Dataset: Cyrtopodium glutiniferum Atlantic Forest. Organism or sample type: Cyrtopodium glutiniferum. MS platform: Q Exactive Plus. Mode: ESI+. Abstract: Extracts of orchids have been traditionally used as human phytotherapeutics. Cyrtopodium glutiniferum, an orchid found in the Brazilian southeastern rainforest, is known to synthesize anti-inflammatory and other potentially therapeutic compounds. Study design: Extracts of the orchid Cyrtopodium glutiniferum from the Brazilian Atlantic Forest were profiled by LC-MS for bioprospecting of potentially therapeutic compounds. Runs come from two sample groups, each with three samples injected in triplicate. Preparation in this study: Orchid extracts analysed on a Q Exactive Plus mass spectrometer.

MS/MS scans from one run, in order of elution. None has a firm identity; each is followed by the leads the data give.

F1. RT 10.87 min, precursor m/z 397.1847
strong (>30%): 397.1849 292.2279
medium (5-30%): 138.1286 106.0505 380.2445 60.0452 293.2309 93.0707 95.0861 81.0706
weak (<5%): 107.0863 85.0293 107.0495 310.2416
Best ion formula, uncertain: C18H30NaO8+. This ion alone may not settle the call.

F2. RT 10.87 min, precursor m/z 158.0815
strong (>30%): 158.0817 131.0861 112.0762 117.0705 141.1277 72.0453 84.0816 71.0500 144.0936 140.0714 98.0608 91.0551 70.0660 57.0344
Losses from the precursor: H2O to 140.0714, CH2O2 to 112.0762, C2H4O2 to 98.0608, C2H2O3 to 84.0816. Likely formula C7H11NO3 ([M+H]+, ion C7H12NO3+).

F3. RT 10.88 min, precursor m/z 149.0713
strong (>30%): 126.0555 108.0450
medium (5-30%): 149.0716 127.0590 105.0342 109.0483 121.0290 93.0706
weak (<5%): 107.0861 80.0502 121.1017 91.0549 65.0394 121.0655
Best ion formula, uncertain: C8H9N2O+.

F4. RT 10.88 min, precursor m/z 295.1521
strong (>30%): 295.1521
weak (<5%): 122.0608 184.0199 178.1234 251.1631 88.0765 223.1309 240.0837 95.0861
Losses from the precursor: CO2 to 251.1631. Best ion formula, uncertain: C14H24NaO5+. This ion alone may not settle the call.

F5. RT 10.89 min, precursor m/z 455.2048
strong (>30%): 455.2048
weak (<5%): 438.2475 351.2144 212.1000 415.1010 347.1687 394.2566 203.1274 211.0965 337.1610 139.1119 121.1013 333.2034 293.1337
No confident formula. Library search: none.

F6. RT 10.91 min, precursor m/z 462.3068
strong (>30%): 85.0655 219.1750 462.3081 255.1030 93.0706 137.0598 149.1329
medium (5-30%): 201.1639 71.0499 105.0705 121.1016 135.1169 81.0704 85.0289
Best ion formula, uncertain: C23H44NO8+. This spectrum alone may not be enough to confirm it.

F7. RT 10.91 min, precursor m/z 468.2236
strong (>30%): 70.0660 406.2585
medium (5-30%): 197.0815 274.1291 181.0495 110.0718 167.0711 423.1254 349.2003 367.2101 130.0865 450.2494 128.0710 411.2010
Low-mass fragments fit 128.0710 C6H10NO2+, 110.0718 C5H8N3+, 70.0660 C4H8N+. No confident formula. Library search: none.

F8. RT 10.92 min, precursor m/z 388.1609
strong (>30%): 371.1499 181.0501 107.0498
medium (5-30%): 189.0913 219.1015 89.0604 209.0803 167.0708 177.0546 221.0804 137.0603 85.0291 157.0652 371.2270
Likely formula C17H22O9 ([M+NH4]+, ion C17H26NO9+).
